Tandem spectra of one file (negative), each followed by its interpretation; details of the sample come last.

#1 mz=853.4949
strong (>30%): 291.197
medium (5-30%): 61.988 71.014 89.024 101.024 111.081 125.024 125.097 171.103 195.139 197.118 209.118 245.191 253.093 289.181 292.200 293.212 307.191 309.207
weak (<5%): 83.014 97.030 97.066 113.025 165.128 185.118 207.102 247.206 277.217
Fragments with one fitting formula: 171.103 C9H15O3-, 125.097 C8H13O-, 125.024 C6H5O3-, 111.081 C7H11O-, 101.024 C4H5O3-, 89.024 C3H5O3-, 71.014 C3H3O2-. CE 27.5.

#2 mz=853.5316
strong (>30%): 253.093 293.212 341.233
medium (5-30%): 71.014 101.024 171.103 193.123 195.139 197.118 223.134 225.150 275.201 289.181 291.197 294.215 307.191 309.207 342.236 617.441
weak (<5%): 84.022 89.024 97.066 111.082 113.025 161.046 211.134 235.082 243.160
Fragments with one fitting formula: 171.103 C9H15O3-, 101.024 C4H5O3-, 71.014 C3H3O2-. CE 27.5.

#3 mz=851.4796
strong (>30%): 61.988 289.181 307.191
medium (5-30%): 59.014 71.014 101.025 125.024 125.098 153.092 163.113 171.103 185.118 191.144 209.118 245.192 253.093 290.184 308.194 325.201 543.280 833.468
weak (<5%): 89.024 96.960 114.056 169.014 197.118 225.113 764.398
Fragments with one fitting formula: 171.103 C9H15O3-, 163.113 C11H15O-, 125.098 C8H13O-, 125.024 C6H5O3-, 101.025 C4H5O3-, 71.014 C3H3O2-, 59.014 C2H3O2-. CE 27.5.

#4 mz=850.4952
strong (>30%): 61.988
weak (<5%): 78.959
Best ion formula, uncertain: C45H72NO14-. CE 27.5.

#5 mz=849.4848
strong (>30%): 169.123 [C10H17O2-] 255.233 [C16H31O2-] 849.485 [C42H73O17- (precursor)]
medium (5-30%): 59.014 [C2H3O2-] 71.014 [C3H3O2-] 89.025 [C3H5O3-] 97.066 [C6H9O-] 101.025 [C4H5O3-] 151.113 [C10H15O-] 256.235
weak (<5%): 61.988 73.030 [C3H5O2-] 85.029 [C4H5O2-] 87.009 [C3H3O3-] 113.025 [C5H5O3-] 145.950 170.127 184.888 190.962 213.113 [C11H17O4-] 250.746 301.969 354.155 397.133 702.528 846.419
C42H73O17-; most likely C42H74O17 as [M-H]-. No structure assigned. CE 27.5.

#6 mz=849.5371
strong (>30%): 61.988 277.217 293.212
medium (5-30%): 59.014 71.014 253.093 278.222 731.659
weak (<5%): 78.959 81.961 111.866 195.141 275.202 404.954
Fragments with one fitting formula: 71.014 C3H3O2-, 59.014 C2H3O2-. CE 27.5.

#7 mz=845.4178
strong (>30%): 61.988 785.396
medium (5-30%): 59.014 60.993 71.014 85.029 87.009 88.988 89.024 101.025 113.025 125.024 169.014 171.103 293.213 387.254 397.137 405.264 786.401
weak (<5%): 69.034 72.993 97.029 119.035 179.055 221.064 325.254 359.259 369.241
Precursor loses C2H4O2 to 785.396. Fragments with one fitting formula: 171.103 C9H15O3-, 125.024 C6H5O3-, 113.025 C5H5O3-, 101.025 C4H5O3-, 89.024 C3H5O3-, 87.009 C3H3O3-, 85.029 C4H5O2-, 71.014 C3H3O2-, 59.014 C2H3O2-. Commonly read as 89.024 (lactate), though other structures fit. CE 27.5.

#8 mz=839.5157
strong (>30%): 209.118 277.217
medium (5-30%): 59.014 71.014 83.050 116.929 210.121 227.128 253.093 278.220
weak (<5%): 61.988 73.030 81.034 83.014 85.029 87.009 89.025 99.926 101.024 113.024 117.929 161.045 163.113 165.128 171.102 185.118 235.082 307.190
Fragments with one fitting formula: 83.050 C5H7O-, 71.014 C3H3O2-, 59.014 C2H3O2-. CE 27.5.

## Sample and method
Source given for the study: Calliandra haematocephala
Acquired on: Q Exactive
Project: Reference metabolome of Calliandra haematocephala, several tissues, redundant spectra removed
